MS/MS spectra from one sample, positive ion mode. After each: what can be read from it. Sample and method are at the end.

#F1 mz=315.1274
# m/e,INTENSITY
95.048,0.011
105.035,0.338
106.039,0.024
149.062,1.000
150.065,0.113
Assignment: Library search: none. Formula candidates: C16H19N4OS+ (score 0.56, explains 100%). The first would be C16H18N4OS as [M+H]+. Eluted at 8.0 min.

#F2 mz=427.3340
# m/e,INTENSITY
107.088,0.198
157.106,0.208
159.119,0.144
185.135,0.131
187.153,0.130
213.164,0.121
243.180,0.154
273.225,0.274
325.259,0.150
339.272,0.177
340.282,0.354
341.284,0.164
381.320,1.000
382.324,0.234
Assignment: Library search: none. Formula candidates: C24H47N2O2S+ (score 0.18, explains 79%). Eluted at 8.0 min.

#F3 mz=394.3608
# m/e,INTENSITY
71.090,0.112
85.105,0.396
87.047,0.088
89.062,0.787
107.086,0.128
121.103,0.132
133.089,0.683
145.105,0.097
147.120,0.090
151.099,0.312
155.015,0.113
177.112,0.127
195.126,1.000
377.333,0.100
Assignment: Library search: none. No formula scored well. Mass differences fit NH3 to 377.333. Fragments with one fitting formula: 107.086 C8H11+. Eluted at 7.6 min.

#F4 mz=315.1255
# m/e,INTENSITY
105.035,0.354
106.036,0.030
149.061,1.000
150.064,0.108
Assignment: Likely Diethylene glycol dibenzoate, O=C(OCCOCCOC(=O)c1ccccc1)c1ccccc1 or a close isomer (C18H18O5, [M+H]+). Eluted at 9.3 min.
Ranked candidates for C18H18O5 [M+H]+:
- Diethylene glycol dibenzoate, O=C(OCCOCCOC(=O)c1ccccc1)c1ccccc1 (0.42)
- something else (0.58)

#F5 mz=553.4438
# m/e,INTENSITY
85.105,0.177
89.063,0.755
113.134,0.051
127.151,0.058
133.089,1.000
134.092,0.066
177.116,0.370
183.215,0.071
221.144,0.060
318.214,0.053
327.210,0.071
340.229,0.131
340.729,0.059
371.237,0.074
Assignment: Ion formula probably C28H61N2O8+. This ion alone may not settle the call. Eluted at 7.5 min.

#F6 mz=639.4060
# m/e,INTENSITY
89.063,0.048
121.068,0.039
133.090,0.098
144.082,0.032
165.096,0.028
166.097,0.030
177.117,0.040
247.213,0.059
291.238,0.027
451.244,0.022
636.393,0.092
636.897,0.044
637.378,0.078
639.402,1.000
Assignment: Ion formula probably C33H60NaO10+. A better scan would help confirm this. Eluted at 7.0 min.

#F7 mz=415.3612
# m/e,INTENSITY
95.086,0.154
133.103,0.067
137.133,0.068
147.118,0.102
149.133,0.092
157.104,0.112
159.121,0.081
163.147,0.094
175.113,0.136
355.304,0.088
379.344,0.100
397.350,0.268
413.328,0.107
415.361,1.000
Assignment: Ion C28H47O2+, likely [M+H]+ of C28H46O2; structure open. A better scan would help confirm this. Eluted at 9.2 min.
Ranked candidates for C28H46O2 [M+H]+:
- CC(C)C(C)CCC(C)C1CCC2C3C(C=O)=C4CC(O)CCC4(C)C3CCC12C (0.13)
- 7-Ketocampesterol, CC(C)C(C)CCC(C)C1CCC2C3C(=O)C=C4CC(O)CCC4(C)C3CCC12C (0.07)
- CCC(CCCC1CCC2C3C(=O)C=C4CC(O)CCC4(C)C3CCC12C)C(C)C (0.06)
- CC(CCCC(C)(C)C)C1CCC2C3C(=O)C=C4CC(O)CCC4(C)C3CCC12C (0.04)
- CC(C)CCCCC(C)C1CCC2C3C(=O)C=C4CC(O)CCC4(C)C3CCC12C (in silico) (0.03)
- something else (0.67)

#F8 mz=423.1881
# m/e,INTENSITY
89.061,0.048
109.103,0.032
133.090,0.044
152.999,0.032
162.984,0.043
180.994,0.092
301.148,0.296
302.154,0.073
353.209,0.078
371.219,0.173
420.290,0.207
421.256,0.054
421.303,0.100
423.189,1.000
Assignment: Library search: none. No formula scored well. Fragments with one fitting formula: 89.061 C4H9O2+. Commonly read as 89.061 (polyethylene glycol unit), though other structures fit. Eluted at 7.2 min.

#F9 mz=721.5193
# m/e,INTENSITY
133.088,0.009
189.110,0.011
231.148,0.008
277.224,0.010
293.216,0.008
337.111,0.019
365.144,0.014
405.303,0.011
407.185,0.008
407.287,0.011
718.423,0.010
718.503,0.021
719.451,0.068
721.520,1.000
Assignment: Ion formula probably C40H74NaO9+. This ion alone may not settle the call. Eluted at 8.0 min.

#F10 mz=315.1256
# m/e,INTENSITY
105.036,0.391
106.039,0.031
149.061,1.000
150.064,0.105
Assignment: Likely Diethylene glycol dibenzoate, O=C(OCCOCCOC(=O)c1ccccc1)c1ccccc1 or a close isomer (C18H18O5, [M+H]+). Eluted at 8.8 min.
Ranked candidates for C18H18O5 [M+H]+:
- Diethylene glycol dibenzoate, O=C(OCCOCCOC(=O)c1ccccc1)c1ccccc1 (0.45)
- something else (0.55)

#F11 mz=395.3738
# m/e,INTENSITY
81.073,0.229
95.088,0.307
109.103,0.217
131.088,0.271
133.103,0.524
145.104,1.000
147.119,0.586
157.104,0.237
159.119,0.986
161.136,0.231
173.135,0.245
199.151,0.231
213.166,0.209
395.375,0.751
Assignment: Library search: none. No formula scored well. Eluted at 7.8 min.

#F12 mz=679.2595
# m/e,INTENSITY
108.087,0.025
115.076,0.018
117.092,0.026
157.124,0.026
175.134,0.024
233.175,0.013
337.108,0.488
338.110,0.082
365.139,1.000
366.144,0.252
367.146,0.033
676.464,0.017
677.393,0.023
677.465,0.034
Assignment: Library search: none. Formula candidates: C33H43O15+ (score 0.47, explains 85%). Eluted at 9.0 min.

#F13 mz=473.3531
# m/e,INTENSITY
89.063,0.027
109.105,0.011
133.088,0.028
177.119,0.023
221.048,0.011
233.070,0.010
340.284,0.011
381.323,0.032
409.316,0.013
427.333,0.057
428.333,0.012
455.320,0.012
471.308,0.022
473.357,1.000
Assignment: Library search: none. No formula scored well. Mass differences fit CH3NO to 428.333. Eluted at 7.1 min.

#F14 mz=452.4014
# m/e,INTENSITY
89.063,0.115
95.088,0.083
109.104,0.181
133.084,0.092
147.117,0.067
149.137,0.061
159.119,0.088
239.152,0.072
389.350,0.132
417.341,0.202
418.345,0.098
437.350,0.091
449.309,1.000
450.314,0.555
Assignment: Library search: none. No formula scored well. Fragments with one fitting formula: 147.117 C11H15+. Eluted at 8.1 min.

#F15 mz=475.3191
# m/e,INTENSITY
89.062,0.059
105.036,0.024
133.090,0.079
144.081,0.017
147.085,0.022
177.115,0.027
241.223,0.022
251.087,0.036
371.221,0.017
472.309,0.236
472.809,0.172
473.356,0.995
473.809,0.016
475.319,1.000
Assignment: Ion formula probably C27H43N2O5+. This spectrum alone may not be enough to confirm it. Much of the strong signal is not assigned to this ion. Eluted at 7.2 min.

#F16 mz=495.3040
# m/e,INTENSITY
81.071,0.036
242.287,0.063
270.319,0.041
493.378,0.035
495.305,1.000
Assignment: The ion is C29H45NaO3P+. This ion alone may not settle the call. Eluted at 9.3 min.

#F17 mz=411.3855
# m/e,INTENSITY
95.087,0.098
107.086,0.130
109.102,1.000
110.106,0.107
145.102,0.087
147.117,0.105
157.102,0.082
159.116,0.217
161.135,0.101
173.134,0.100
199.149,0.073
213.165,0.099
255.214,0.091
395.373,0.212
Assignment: Ion C26H51O3+, likely [M+H]+ of C26H50O3; structure open. A better scan would help confirm this. Eluted at 9.3 min.

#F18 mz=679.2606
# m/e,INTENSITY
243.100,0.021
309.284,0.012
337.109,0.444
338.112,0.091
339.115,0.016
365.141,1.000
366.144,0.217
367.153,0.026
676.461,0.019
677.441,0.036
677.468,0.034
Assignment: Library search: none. Formula candidates: C33H43O15+ (score 0.35, explains 82%). Eluted at 8.5 min.

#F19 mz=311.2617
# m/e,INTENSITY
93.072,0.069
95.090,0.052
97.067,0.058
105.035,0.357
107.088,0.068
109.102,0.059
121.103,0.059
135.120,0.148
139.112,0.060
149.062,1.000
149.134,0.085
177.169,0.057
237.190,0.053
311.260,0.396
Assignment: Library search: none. No formula scored well. Fragments with one fitting formula: 149.134 C11H17+, 121.103 C9H13+, 109.102 C8H13+. Eluted at 7.7 min.

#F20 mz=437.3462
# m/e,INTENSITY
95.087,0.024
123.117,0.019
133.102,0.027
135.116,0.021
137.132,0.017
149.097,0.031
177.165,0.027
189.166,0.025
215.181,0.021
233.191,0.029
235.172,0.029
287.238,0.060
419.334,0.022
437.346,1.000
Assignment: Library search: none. No formula scored well. Mass differences fit H2O to 419.334. Fragments with one fitting formula: 123.117 C9H15+, 95.087 C7H11+. Eluted at 8.9 min.

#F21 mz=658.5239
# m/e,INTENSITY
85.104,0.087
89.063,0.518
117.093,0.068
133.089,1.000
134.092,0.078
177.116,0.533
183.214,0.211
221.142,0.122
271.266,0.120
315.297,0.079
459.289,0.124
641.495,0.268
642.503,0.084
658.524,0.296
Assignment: Ion formula probably C37H72NO8+. This spectrum alone may not be enough to confirm it. Eluted at 7.5 min.

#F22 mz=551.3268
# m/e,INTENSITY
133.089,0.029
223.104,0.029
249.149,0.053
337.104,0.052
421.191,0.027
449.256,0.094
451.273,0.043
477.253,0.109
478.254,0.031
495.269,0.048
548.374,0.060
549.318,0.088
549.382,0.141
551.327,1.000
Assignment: Ion C33H44FN2O4+, likely [M+H]+ of C33H43FN2O4; structure open. A better scan would help confirm this. Eluted at 8.4 min.
Ranked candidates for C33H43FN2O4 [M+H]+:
- Cc1nc2c(cc(C3CCC(C)(C)CC3)n2C)c(-c2cc(F)c3c(c2C)CCCO3)c1C(OC(C)(C)C)C(=O)O (0.27)
- something else (0.73)

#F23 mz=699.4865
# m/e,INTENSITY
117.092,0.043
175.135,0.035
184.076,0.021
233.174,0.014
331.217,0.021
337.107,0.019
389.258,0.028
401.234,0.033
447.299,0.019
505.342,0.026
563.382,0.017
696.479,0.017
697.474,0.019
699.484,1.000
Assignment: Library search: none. No formula scored well. Eluted at 9.0 min.

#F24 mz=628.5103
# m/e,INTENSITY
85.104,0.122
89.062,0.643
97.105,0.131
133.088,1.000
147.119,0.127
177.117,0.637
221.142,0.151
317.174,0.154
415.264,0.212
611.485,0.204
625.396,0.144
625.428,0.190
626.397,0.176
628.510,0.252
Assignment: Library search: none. No formula scored well. Mass differences fit NH3 to 611.485. Eluted at 8.0 min.

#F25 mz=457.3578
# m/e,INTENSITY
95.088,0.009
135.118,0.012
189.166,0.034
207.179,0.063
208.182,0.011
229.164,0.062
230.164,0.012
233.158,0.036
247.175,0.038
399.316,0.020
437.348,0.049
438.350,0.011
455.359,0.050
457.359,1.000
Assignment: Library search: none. No formula scored well. Fragments with one fitting formula: 135.118 C10H15+. Eluted at 7.6 min.

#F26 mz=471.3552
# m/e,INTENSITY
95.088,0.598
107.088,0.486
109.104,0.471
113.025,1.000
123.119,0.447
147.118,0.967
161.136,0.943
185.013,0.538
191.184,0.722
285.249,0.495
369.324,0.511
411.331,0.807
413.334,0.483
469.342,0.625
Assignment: Ion formula probably C29H47N2O3+. A better scan would help confirm this. Eluted at 8.0 min.

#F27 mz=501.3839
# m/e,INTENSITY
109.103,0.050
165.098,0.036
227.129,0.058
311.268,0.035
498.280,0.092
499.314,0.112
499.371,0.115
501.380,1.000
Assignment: Ion formula probably C32H51O4+. The selected precursor is its M+2 isotope peak. Eluted at 8.2 min.

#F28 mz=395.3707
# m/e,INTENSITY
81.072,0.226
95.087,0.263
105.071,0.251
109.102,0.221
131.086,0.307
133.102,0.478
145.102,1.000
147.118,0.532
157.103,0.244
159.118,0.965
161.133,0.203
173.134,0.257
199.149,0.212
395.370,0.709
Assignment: Main product ions: 159.118 C12H15+, 147.118 C11H15+, 145.102 C11H13+, 133.102 C10H13+. Ion C29H47+, likely [M+H-2H2O]+ of C29H50O2; structure open. Likely class: Steroids and steroid derivatives. Eluted at 9.3 min.

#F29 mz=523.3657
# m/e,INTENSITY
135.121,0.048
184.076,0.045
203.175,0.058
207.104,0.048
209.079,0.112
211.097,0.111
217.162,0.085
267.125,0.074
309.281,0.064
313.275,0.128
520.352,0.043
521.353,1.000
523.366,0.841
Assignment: Ion formula probably C28H52NaO7+. A better scan would help confirm this. Eluted at 8.6 min.

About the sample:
Source: Homo sapiens
MS platform: maXis
Preparation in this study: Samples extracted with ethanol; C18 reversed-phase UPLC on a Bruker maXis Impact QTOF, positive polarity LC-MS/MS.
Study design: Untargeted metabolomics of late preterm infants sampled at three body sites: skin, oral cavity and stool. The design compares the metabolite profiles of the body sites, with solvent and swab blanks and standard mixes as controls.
Clinical group: healthy late preterm infant
Material: oral cavity swab
Method: C18 RP-UPLC maXis Impact positive mode
